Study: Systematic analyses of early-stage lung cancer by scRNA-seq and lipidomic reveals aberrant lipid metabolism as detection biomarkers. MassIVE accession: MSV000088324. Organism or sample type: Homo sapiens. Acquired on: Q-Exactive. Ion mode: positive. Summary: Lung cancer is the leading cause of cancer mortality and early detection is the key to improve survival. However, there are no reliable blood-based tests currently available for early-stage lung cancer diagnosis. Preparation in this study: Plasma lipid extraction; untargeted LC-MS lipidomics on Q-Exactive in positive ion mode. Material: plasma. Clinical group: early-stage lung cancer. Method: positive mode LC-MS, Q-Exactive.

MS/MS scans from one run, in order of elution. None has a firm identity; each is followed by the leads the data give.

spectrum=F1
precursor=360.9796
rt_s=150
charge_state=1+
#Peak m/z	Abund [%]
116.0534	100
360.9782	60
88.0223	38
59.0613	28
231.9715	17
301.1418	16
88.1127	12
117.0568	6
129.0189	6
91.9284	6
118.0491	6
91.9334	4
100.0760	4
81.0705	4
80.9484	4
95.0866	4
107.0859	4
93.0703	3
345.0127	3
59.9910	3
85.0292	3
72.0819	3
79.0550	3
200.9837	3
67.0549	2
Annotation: By mass alone: 88.1127 C5H14N+, 59.0613 C2H7N2+.

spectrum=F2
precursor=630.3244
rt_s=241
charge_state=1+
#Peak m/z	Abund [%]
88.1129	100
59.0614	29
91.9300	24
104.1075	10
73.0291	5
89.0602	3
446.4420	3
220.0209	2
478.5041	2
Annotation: By mass alone: 104.1075 C5H14NO+, 88.1129 C5H14N+, 59.0614 C2H7N2+.

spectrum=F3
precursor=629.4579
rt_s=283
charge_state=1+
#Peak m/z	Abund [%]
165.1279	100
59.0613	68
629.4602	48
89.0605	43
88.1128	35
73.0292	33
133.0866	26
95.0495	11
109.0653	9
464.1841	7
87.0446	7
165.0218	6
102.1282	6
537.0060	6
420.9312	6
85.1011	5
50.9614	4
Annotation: By mass alone: 102.1282 C6H16N+, 89.0605 C4H9O2+, 88.1128 C5H14N+, 87.0446 C4H7O2+, 85.1011 C6H13+, 73.0292 C3H5O2+, 59.0613 C2H7N2+.

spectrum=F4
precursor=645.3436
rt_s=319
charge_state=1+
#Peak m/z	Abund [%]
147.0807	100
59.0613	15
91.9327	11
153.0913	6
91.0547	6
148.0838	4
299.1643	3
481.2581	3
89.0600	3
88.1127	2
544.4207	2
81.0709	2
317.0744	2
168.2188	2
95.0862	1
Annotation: By mass alone: 91.0547 C7H7+, 59.0613 C2H7N2+.

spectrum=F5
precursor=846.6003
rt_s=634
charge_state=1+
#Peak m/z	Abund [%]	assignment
184.0737	100	C5H15NO4P+
86.0971	23	C5H12N+
125.0003	10	C2H6O4P+
146.9821	6
91.9324	6
627.4948	6	C40H68O3P+
60.0815	4
71.0737	2
829.5370	2
104.1076	2
185.0773	1
81.0704	1
628.4987	1
409.3191	1
584.8002	1
Annotation: Ion C49H85NO8P+, likely [M+H]+ of C49H84NO8P; structure open. (p = 0.81)

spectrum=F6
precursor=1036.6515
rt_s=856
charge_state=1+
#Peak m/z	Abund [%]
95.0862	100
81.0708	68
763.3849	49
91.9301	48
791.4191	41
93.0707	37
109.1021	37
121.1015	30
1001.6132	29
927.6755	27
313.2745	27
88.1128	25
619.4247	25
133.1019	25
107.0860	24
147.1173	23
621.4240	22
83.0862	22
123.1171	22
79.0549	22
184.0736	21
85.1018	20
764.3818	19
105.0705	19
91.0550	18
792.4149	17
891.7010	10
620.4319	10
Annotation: By mass alone: 147.1173 C11H15+, 133.1019 C10H13+, 123.1171 C9H15+, 121.1015 C9H13+, 109.1021 C8H13+, 107.0860 C8H11+, 105.0705 C8H9+, 95.0862 C7H11+, 93.0707 C7H9+, 91.0550 C7H7+, 88.1128 C5H14N+, 85.1018 C6H13+, 83.0862 C6H11+, 81.0708 C6H9+, 79.0549 C6H7+.

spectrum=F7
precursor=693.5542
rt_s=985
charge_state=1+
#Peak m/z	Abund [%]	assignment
693.5595	100	C47H74NaO2+ precursor
88.1128	28
325.2145	22	C20H30NaO2+
102.1286	10
95.0862	7	C7H11+
81.0707	5	C6H9+
147.1173	5	C11H15+
77.0633	5
109.1017	4	C8H13+
367.3377	3
135.1169	3	C10H15+
161.1332	3	C12H17+
159.1174	3	C12H15+
403.3144	3
121.1017	1	C9H13+
326.2192	1
69.0705	1	C5H9+
57.0708	1	C4H9+
59.0612	1
119.0854	1
83.0860	1
369.3531	1
175.1478	1
67.0551	1
93.0709	1
259.2428	1
149.1326	1
111.1171	1
Annotation: Tentative composition C47H74NaO2+. (p = 0.56)

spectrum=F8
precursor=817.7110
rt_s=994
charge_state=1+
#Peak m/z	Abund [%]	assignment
184.0740	100	C5H15NO4P+
86.0971	15	C5H12N+
185.0772	15
91.9288	14
125.0003	5	C2H6O4P+
59.0612	5	C2H7N2+
240.9741	3
71.9967	2
69.0581	2
Annotation: Ion C47H98N2O6P+, likely [M+H]+ of C47H97N2O6P; structure open. (p = 0.87)
